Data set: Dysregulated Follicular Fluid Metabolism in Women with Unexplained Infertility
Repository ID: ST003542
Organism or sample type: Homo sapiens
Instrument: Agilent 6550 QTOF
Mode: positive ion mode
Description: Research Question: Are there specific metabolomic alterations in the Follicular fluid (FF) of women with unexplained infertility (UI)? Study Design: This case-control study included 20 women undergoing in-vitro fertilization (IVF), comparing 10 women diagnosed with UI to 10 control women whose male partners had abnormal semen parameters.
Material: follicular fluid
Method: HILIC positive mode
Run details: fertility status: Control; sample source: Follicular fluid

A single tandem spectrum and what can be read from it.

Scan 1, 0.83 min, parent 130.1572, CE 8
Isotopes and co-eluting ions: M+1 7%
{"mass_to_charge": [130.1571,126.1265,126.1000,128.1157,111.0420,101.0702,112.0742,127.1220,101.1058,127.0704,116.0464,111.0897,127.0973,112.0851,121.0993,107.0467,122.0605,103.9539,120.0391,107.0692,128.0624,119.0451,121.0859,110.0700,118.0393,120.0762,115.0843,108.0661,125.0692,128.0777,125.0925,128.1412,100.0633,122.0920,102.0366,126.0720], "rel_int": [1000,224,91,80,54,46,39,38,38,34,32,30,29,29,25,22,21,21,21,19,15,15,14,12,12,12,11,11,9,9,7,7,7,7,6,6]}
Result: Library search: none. No confident formula.
